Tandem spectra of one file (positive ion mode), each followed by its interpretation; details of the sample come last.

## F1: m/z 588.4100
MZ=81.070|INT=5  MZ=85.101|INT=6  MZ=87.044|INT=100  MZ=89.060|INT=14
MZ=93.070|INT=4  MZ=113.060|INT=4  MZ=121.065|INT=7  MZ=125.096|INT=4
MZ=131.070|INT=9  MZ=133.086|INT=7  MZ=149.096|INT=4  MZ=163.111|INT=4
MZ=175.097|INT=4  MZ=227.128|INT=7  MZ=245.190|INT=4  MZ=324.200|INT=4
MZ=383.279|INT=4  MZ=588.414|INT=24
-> Tentatively CCCCCCCCCc1ccc(OCCOCCOCCOCCOCCOCCOCCOC(C)=O)cc1 (C31H54O9, [M+NH4]+). Estimated probability 0.59. Eluted at 7.0 min.
Structure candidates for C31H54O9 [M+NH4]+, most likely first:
CCCCCCCCCc1ccc(OCCOCCOCCOCCOCCOCCOCCOC(C)=O)cc1: 0.59
CCCCCCCCCc1ccc(OCCOCCOCCOCCOCCOCCOCCOCC=O)cc1: 0.04
CCCCCCCCCc1ccc(OCCOCCOCCOCCOCCOCCOCCCC(=O)O)cc1: 0.04
not listed: 0.33
Peak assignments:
588.414 = C31H58NO9+ precursor
383.279 = C22H39O5+
227.128 = C12H19O4+
163.111 = C11H15O+
131.070 = C6H11O3+
121.065 = C8H9O+
93.070 = C7H9+
87.044 = C4H7O2+
85.101 = C6H13+
81.070 = C6H9+

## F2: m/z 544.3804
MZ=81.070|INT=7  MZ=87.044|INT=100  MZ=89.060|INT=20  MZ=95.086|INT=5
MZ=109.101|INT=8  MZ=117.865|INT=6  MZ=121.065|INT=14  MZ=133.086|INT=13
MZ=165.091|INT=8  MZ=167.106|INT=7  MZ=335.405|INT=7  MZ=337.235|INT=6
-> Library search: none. No confident formula. Small ions: 133.086 C6H13O3+, 121.065 C8H9O+, 109.101 C8H13+, 95.086 C7H11+, 89.060 C4H9O2+, 87.044 C4H7O2+, 81.070 C6H9+. Commonly read as 89.060 (polyethylene glycol unit), though other structures fit. Eluted at 7.1 min.

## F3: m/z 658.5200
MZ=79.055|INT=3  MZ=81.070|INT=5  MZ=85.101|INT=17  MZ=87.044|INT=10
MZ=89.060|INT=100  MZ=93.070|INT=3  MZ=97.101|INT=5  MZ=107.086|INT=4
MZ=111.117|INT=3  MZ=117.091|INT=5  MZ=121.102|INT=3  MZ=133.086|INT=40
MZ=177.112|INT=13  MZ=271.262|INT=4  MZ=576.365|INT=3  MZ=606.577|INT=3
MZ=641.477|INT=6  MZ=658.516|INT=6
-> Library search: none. No confident formula. Small ions: 133.086 C6H13O3+, 117.091 C6H13O2+, 97.101 C7H13+, 89.060 C4H9O2+, 87.044 C4H7O2+, 85.101 C6H13+, 81.070 C6H9+. Commonly read as 133.086 (polyethylene glycol unit), 89.060 (polyethylene glycol unit), though other structures fit. Eluted at 6.9 min.

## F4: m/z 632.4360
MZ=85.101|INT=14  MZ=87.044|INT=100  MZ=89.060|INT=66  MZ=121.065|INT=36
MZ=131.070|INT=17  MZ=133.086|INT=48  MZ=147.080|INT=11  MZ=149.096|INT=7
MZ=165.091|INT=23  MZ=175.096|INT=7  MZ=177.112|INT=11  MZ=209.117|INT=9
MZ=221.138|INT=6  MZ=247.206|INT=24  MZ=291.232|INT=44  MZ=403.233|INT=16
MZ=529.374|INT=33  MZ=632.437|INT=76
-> Tentatively CCCCCCCCCc1ccc(OCCOCCOCCOCCOCCOCCOCCOCCOC(C)=O)cc1 (C33H58O10, [M+NH4]+). Class: Phenol ethers. Estimated probability 0.62. Eluted at 6.8 min.
Structure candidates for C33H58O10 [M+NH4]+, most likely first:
CCCCCCCCCc1ccc(OCCOCCOCCOCCOCCOCCOCCOCCOC(C)=O)cc1: 0.62
CCCCCCCCCc1ccc(OCCOCCOCCOCCOCCOCCOCCOCCOCC=O)cc1: 0.05
not listed: 0.33
Peak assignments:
632.437 = C33H62NO10+ precursor
529.374 = C29H53O8+
403.233 = C20H35O8+
291.232 = C19H31O2+
247.206 = C17H27O+
221.138 = C10H21O5+
209.117 = C12H17O3+
177.112 = C8H17O4+
175.096 = C8H15O4+
165.091 = C10H13O2+
149.096 = C10H13O+
147.080 = C10H11O+
133.086 = C6H13O3+
131.070 = C6H11O3+
121.065 = C8H9O+
89.060 = C4H9O2+
87.044 = C4H7O2+
85.101 = C6H13+

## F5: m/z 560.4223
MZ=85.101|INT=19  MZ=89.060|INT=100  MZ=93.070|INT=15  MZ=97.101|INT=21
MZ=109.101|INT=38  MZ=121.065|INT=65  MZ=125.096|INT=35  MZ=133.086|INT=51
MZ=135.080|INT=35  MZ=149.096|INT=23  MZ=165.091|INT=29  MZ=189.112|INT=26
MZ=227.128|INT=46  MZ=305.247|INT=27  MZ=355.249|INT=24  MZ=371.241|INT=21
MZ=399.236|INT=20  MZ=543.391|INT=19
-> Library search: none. No confident formula. Small ions: 149.096 C10H13O+, 135.080 C9H11O+, 133.086 C6H13O3+, 125.096 C8H13O+, 121.065 C8H9O+, 109.101 C8H13+, 97.101 C7H13+, 93.070 C7H9+, 89.060 C4H9O2+, 85.101 C6H13+. Commonly read as 133.086 (polyethylene glycol unit), 89.060 (polyethylene glycol unit), though other structures fit. Eluted at 6.8 min.

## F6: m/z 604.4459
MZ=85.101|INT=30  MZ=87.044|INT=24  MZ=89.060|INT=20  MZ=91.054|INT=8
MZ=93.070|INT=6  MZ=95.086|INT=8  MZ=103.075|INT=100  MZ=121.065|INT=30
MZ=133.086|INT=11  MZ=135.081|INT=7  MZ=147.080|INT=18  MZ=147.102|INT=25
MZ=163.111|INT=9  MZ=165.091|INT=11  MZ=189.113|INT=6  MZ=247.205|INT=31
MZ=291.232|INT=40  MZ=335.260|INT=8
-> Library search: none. No confident formula. Small ions: 147.102 C7H15O3+, 135.081 C9H11O+, 133.086 C6H13O3+, 121.065 C8H9O+, 103.075 C5H11O2+, 95.086 C7H11+, 93.070 C7H9+, 91.054 C7H7+, 89.060 C4H9O2+, 87.044 C4H7O2+, 85.101 C6H13+. Commonly read as 89.060 (polyethylene glycol unit), though other structures fit. Eluted at 6.9 min.

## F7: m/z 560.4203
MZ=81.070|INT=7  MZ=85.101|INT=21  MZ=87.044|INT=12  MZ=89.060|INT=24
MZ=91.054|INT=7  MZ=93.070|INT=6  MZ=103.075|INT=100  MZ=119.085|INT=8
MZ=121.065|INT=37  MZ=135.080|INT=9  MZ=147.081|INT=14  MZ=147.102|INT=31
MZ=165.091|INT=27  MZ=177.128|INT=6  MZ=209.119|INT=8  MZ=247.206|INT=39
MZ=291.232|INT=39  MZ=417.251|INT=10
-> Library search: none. No confident formula. Small ions: 147.102 C7H15O3+, 121.065 C8H9O+, 119.085 C9H11+, 103.075 C5H11O2+, 93.070 C7H9+, 91.054 C7H7+, 89.060 C4H9O2+, 87.044 C4H7O2+, 85.101 C6H13+, 81.070 C6H9+. Commonly read as 89.060 (polyethylene glycol unit), though other structures fit. Eluted at 6.9 min.

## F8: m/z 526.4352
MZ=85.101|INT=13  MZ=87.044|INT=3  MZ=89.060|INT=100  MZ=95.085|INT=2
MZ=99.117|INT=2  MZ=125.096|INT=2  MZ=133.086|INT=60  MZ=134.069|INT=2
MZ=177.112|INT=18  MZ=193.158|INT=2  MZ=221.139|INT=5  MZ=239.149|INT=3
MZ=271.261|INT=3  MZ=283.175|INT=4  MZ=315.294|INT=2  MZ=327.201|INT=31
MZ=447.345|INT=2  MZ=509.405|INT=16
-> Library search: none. No confident formula. Small ions: 133.086 C6H13O3+, 89.060 C4H9O2+, 85.101 C6H13+. Commonly read as 133.086 (polyethylene glycol unit), 89.060 (polyethylene glycol unit), though other structures fit. Eluted at 6.8 min.

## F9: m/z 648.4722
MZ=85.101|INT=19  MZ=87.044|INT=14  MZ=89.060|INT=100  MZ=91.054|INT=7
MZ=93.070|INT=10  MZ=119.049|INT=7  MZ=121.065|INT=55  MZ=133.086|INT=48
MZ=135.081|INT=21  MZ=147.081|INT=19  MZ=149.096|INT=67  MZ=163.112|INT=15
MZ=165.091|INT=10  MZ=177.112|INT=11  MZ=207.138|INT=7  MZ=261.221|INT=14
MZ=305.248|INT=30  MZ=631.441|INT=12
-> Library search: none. No confident formula. Small ions: 163.112 C11H15O+, 149.096 C10H13O+, 135.081 C9H11O+, 133.086 C6H13O3+, 121.065 C8H9O+, 93.070 C7H9+, 91.054 C7H7+, 89.060 C4H9O2+, 87.044 C4H7O2+, 85.101 C6H13+. Commonly read as 133.086 (polyethylene glycol unit), 89.060 (polyethylene glycol unit), though other structures fit. Eluted at 6.7 min.

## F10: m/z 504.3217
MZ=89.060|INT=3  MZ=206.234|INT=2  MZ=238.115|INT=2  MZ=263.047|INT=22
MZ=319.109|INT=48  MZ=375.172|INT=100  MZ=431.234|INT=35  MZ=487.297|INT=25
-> Tentatively CC(C)(C)c1cc2c(c(C(C)(C)C)c1)OP(=O)(O)Oc1c(cc(C(C)(C)C)cc1C(C)(C)C)C2 (C29H43O4P, [M+NH4]+). Estimated probability 0.63. Eluted at 7.0 min.
Structure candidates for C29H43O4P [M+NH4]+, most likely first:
CC(C)(C)c1cc2c(c(C(C)(C)C)c1)OP(=O)(O)Oc1c(cc(C(C)(C)C)cc1C(C)(C)C)C2: 0.63
not listed: 0.37
Peak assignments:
487.297 = C29H44O4P+ loss of NH3
431.234 = C25H36O4P+ loss of C4H11N
375.172 = C21H28O4P+
319.109 = C17H20O4P+
263.047 = C13H12O4P+

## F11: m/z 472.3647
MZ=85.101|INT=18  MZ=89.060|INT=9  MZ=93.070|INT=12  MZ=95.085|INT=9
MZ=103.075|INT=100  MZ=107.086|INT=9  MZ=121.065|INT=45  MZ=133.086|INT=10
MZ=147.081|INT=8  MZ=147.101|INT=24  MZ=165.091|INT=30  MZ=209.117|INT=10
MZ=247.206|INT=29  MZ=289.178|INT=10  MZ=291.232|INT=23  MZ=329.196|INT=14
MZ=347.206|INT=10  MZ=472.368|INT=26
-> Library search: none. Ranked ion formulas (unconfirmed): C26H50NO6+ (86% of fragment height). Small ions: 165.091 C10H13O2+, 147.101 C7H15O3+, 133.086 C6H13O3+, 121.065 C8H9O+, 107.086 C8H11+, 103.075 C5H11O2+, 95.085 C7H11+, 93.070 C7H9+, 89.060 C4H9O2+, 85.101 C6H13+. Eluted at 7.0 min.

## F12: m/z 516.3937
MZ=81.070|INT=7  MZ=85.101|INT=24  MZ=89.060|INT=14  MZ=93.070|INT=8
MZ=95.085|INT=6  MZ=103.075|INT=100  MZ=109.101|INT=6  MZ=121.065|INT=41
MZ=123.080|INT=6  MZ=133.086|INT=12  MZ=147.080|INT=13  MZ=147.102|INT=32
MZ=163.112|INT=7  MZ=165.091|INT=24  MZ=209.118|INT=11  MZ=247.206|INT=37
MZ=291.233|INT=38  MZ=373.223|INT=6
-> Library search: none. No confident formula. Small ions: 163.112 C11H15O+, 147.102 C7H15O3+, 133.086 C6H13O3+, 123.080 C8H11O+, 121.065 C8H9O+, 109.101 C8H13+, 103.075 C5H11O2+, 95.085 C7H11+, 93.070 C7H9+, 89.060 C4H9O2+, 85.101 C6H13+, 81.070 C6H9+. Eluted at 6.9 min.

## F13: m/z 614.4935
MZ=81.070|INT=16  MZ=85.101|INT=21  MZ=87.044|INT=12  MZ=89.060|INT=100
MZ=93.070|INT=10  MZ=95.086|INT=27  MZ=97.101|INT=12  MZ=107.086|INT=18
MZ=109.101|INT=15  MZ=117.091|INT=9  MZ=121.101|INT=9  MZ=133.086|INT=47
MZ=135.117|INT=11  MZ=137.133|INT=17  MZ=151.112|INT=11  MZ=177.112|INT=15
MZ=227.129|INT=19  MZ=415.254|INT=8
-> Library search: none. No confident formula. Small ions: 151.112 C10H15O+, 137.133 C10H17+, 135.117 C10H15+, 133.086 C6H13O3+, 121.101 C9H13+, 117.091 C6H13O2+, 109.101 C8H13+, 107.086 C8H11+, 97.101 C7H13+, 95.086 C7H11+, 93.070 C7H9+, 89.060 C4H9O2+, 87.044 C4H7O2+, 85.101 C6H13+, 81.070 C6H9+. Commonly read as 133.086 (polyethylene glycol unit), 89.060 (polyethylene glycol unit), though other structures fit. Eluted at 6.7 min.

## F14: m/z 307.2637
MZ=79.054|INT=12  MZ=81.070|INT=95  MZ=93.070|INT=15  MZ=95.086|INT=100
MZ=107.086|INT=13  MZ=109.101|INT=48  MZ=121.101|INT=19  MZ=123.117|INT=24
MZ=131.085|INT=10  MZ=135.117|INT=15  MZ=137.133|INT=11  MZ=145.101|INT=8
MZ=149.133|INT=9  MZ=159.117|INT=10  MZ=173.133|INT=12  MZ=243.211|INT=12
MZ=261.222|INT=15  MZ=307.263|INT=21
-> C20H35O2+; most likely C20H34O2 as [M+H]+. No structure assigned. Class: Fatty Acyls. Estimated probability 0.97. Eluted at 7.0 min.
Peak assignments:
307.263 = C20H35O2+ precursor
261.222 = C18H29O+ loss of C2H6O
243.211 = C18H27+ loss of C2H8O2
159.117 = C12H15+
149.133 = C11H17+
145.101 = C11H13+
137.133 = C10H17+
135.117 = C10H15+
131.085 = C10H11+
123.117 = C9H15+
121.101 = C9H13+
109.101 = C8H13+
107.086 = C8H11+
95.086 = C7H11+
93.070 = C7H9+
81.070 = C6H9+
79.054 = C6H7+

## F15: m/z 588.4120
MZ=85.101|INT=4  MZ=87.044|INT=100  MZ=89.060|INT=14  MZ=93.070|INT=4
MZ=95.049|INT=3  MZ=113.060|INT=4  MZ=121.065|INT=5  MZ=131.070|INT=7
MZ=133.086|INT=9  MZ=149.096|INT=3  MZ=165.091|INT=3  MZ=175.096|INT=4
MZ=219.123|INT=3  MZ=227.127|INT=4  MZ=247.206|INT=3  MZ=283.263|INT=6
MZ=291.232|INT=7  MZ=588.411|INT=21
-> Tentatively CCCCCCCCCc1ccc(OCCOCCOCCOCCOCCOCCOCCOC(C)=O)cc1 (C31H54O9, [M+NH4]+). Class: Phenol ethers. Estimated probability 0.62. Eluted at 7.0 min.
Structure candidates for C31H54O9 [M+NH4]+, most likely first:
CCCCCCCCCc1ccc(OCCOCCOCCOCCOCCOCCOCCOC(C)=O)cc1: 0.62
CCCCCCCCCc1ccc(OCCOCCOCCOCCOCCOCCOCCOCC=O)cc1: 0.04
CCCCCCCCCc1ccc(OCCOCCOCCOCCOCCOCCOCCCC(=O)O)cc1: 0.04
not listed: 0.30
Peak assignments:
588.411 = C31H58NO9+ precursor
291.232 = C19H31O2+
283.263 = C18H35O2+
227.127 = C12H19O4+
175.096 = C8H15O4+
131.070 = C6H11O3+
121.065 = C8H9O+
87.044 = C4H7O2+
85.101 = C6H13+

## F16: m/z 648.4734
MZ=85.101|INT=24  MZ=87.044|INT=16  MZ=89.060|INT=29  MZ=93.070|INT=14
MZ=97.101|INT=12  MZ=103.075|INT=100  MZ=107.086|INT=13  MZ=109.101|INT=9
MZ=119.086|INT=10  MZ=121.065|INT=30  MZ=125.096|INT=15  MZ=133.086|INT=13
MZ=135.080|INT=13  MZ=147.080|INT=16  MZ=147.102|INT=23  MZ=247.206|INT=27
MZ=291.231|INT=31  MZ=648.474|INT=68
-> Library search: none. No confident formula. Small ions: 147.102 C7H15O3+, 135.080 C9H11O+, 125.096 C8H13O+, 121.065 C8H9O+, 119.086 C9H11+, 109.101 C8H13+, 107.086 C8H11+, 103.075 C5H11O2+, 97.101 C7H13+, 93.070 C7H9+, 89.060 C4H9O2+, 87.044 C4H7O2+, 85.101 C6H13+. Commonly read as 89.060 (polyethylene glycol unit), though other structures fit. Eluted at 6.8 min.

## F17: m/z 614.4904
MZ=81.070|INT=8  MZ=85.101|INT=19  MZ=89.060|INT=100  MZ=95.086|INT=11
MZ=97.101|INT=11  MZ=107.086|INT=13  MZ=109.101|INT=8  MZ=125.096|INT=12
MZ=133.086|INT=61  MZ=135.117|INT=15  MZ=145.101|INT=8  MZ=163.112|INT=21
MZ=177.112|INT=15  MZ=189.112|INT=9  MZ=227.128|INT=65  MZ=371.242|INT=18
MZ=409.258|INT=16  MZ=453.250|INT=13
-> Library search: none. No confident formula. Small ions: 163.112 C11H15O+, 145.101 C11H13+, 135.117 C10H15+, 133.086 C6H13O3+, 125.096 C8H13O+, 109.101 C8H13+, 107.086 C8H11+, 97.101 C7H13+, 95.086 C7H11+, 89.060 C4H9O2+, 85.101 C6H13+, 81.070 C6H9+. Commonly read as 133.086 (polyethylene glycol unit), 89.060 (polyethylene glycol unit), though other structures fit. Eluted at 6.7 min.

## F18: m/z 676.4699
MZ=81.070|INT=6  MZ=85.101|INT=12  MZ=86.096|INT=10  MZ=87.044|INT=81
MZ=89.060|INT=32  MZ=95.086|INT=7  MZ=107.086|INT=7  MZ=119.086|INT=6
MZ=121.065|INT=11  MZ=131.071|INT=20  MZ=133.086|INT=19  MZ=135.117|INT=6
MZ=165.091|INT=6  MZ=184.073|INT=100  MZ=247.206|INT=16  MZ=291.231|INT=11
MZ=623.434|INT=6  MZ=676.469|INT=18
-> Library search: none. No confident formula. Small ions: 135.117 C10H15+, 133.086 C6H13O3+, 131.071 C6H11O3+, 121.065 C8H9O+, 119.086 C9H11+, 107.086 C8H11+, 95.086 C7H11+, 89.060 C4H9O2+, 87.044 C4H7O2+, 86.096 C5H12N+, 85.101 C6H13+, 81.070 C6H9+. Commonly read as 133.086 (polyethylene glycol unit), 89.060 (polyethylene glycol unit), though other structures fit. Eluted at 6.8 min.

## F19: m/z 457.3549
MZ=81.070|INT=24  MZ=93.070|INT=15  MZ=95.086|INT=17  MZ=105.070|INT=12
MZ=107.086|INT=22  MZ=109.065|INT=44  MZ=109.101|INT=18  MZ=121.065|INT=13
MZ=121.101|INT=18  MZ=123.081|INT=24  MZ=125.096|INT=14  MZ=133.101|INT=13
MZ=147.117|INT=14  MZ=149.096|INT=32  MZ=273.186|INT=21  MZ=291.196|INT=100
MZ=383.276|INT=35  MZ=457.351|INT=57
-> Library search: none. No confident formula. Small ions: 149.096 C10H13O+, 147.117 C11H15+, 133.101 C10H13+, 125.096 C8H13O+, 123.081 C8H11O+, 121.101 C9H13+, 121.065 C8H9O+, 109.101 C8H13+, 109.065 C7H9O+, 107.086 C8H11+, 105.070 C8H9+, 95.086 C7H11+, 93.070 C7H9+, 81.070 C6H9+. Eluted at 7.0 min.

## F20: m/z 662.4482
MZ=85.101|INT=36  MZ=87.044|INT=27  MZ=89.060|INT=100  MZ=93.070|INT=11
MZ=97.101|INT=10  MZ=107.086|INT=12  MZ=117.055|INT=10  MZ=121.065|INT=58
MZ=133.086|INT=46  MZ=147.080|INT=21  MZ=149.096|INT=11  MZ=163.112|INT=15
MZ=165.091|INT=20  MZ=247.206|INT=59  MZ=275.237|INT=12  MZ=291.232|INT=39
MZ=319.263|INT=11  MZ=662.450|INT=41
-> Tentatively CCCCCCCCCc1ccc(OCCOCCOCCOCCOCCOCCOCCOCCOCCC(=O)O)cc1 (C34H60O11, [M+NH4]+). Estimated probability 0.53. Eluted at 6.8 min.
Structure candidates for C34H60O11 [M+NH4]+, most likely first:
CCCCCCCCCc1ccc(OCCOCCOCCOCCOCCOCCOCCOCCOCCC(=O)O)cc1: 0.53
CCCCCCCCCc1ccc(OCCOCCOCCOCCOCCOCCOCCOCCOCC(=O)OC)cc1: 0.05
CCCCCCCCc1ccc(OCCOCCOCCOCCOCCOCCOCCOCCOCCOCC=O)cc1: 0.03
not listed: 0.39
Peak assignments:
662.450 = C34H64NO11+ precursor
319.263 = C21H35O2+
291.232 = C19H31O2+
275.237 = C19H31O+
247.206 = C17H27O+
165.091 = C10H13O2+
163.112 = C11H15O+
149.096 = C10H13O+
147.080 = C10H11O+
133.086 = C6H13O3+
121.065 = C8H9O+
117.055 = C5H9O3+
107.086 = C8H11+
97.101 = C7H13+
93.070 = C7H9+
89.060 = C4H9O2+
87.044 = C4H7O2+
85.101 = C6H13+

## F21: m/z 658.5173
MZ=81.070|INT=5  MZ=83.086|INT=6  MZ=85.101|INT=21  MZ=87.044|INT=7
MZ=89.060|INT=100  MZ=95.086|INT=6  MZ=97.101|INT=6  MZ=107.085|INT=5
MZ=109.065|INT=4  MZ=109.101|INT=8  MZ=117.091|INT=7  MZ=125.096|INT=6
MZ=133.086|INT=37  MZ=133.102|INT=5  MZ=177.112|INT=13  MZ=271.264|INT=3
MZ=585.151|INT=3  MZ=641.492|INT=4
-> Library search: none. No confident formula. Small ions: 133.102 C10H13+, 133.086 C6H13O3+, 125.096 C8H13O+, 117.091 C6H13O2+, 109.101 C8H13+, 107.085 C8H11+, 97.101 C7H13+, 95.086 C7H11+, 89.060 C4H9O2+, 87.044 C4H7O2+, 85.101 C6H13+, 83.086 C6H11+, 81.070 C6H9+. Commonly read as 133.086 (polyethylene glycol unit), 89.060 (polyethylene glycol unit), though other structures fit. Eluted at 6.9 min.

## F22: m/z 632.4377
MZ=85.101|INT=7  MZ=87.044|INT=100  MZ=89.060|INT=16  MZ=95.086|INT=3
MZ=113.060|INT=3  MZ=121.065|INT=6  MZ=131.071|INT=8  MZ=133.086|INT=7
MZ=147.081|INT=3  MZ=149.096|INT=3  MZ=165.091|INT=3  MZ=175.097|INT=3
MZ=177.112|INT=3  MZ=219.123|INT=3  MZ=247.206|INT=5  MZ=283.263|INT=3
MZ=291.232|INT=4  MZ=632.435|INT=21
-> Tentatively CCCCCCCCCc1ccc(OCCOCCOCCOCCOCCOCCOCCOCCOC(C)=O)cc1 (C33H58O10, [M+NH4]+). Class: Phenol ethers. Estimated probability 0.62. Eluted at 6.9 min.
Structure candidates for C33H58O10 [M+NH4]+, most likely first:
CCCCCCCCCc1ccc(OCCOCCOCCOCCOCCOCCOCCOCCOC(C)=O)cc1: 0.62
CCCCCCCCCc1ccc(OCCOCCOCCOCCOCCOCCOCCOCCOCC=O)cc1: 0.05
not listed: 0.33
Peak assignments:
632.435 = C33H62NO10+ precursor
291.232 = C19H31O2+
247.206 = C17H27O+
133.086 = C6H13O3+
131.071 = C6H11O3+
121.065 = C8H9O+
89.060 = C4H9O2+
87.044 = C4H7O2+
85.101 = C6H13+

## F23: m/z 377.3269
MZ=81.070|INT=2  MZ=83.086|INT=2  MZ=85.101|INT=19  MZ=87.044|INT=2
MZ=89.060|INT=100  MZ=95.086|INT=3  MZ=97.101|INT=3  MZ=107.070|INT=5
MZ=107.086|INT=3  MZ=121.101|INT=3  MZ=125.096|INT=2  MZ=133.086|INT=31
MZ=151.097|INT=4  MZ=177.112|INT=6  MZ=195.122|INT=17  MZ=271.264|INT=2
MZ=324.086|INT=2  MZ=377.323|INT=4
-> [M+H]+ of C21H44O5; a weak lead is 2-[2-[2-(2-tridecoxyethoxy)ethoxy]ethoxy]ethanol, CCCCCCCCCCCCCOCCOCCOCCOCCO or something close to it. Class: Organooxygen compounds. Estimated probability 0.62. Eluted at 7.0 min.
Structure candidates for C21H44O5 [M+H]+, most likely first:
2-[2-[2-(2-tridecoxyethoxy)ethoxy]ethoxy]ethanol, CCCCCCCCCCCCCOCCOCCOCCOCCO: 0.62
not listed: 0.38
Peak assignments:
377.323 = C21H45O5+ precursor
195.122 = C8H19O5+
107.070 = C4H11O3+
85.101 = C6H13+

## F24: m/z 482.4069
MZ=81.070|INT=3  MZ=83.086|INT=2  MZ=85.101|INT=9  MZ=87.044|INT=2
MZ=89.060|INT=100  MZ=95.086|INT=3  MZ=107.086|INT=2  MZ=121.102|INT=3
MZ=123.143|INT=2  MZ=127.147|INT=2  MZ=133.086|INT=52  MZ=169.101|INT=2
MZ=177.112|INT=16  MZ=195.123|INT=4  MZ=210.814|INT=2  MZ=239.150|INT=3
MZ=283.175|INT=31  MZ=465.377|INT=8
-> C25H56NO7+; most likely C25H52O7 as [M+NH4]+. No structure assigned. Class: Organooxygen compounds. Estimated probability 0.87. Eluted at 6.8 min.
Structure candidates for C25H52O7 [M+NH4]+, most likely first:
CCCCCCCCCCCCCOCCOCCOCCOCCOCCOCCO: 0.27
CCCCCCCCCCCC(C)OCCOCCOCCOCCOCCOCCO (in silico): 0.08
not listed: 0.65
Peak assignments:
465.377 = C25H53O7+ loss of NH3
283.175 = C12H27O7+
195.123 = C8H19O5+
85.101 = C6H13+

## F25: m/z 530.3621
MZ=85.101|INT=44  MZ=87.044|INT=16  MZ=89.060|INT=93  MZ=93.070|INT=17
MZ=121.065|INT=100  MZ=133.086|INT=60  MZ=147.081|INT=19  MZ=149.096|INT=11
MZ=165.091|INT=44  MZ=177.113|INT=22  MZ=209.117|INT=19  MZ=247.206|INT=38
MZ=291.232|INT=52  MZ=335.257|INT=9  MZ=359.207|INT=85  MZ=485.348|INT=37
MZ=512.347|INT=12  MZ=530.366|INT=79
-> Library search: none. No confident formula. Small ions: 149.096 C10H13O+, 133.086 C6H13O3+, 121.065 C8H9O+, 93.070 C7H9+, 89.060 C4H9O2+, 87.044 C4H7O2+, 85.101 C6H13+. Commonly read as 133.086 (polyethylene glycol unit), 89.060 (polyethylene glycol unit), though other structures fit. Eluted at 6.9 min.

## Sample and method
Source given for the study: Homo sapiens
Mass spectrometer: Q Exactive
Setting: house
Extract: ethanol
Material: surface swab
Project: Homechem LCMS data
Accession: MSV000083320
